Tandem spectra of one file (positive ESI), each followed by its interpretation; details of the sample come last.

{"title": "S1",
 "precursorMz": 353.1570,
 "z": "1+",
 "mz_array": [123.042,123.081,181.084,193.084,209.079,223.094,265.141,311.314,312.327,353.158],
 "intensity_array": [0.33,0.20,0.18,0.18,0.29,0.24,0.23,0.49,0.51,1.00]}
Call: Ion C16H26NaO7+, likely [M+Na]+ of C16H26O7; structure open. (p = 0.84). Observed at 510 s.
Peaks: 353.158 C16H26NaO7+ precursor; 265.141 C13H22NaO4+ loss of C3H4O3; 223.094 C10H16NaO4+; 209.079 C9H14NaO4+; 193.084 C9H14NaO3+; 181.084 C8H14NaO3+; 123.081 C8H11O+; 123.042 C5H8NaO2+

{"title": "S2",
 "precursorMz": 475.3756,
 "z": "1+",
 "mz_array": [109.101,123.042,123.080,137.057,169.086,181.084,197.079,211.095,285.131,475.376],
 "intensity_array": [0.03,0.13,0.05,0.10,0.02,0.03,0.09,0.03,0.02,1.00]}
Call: Low-mass fragments fit 123.080 C8H11O+, 109.101 C8H13+. Observed at 512 s.

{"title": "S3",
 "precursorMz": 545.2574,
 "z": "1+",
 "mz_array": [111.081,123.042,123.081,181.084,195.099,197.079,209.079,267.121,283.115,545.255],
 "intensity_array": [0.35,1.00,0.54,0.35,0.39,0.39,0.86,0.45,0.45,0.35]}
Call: Formula candidates: C24H42NaO12+ (100% of fragment height). Low-mass fragments fit 123.081 C8H11O+, 111.081 C7H11O+. Observed at 513 s.

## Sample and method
Organism or sample type: Mycobacterium sp. BK558
Instrument: Q Exactive
Preparation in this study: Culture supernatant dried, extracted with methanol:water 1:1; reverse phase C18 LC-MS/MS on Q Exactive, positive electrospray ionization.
Strain: Mycobacterium sp. BK558
Extract: methanol-water (1:1)
Material: culture supernatant
Medium: R2A
Method: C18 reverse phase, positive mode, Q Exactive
Title: Populus trees 153 microbial isolates
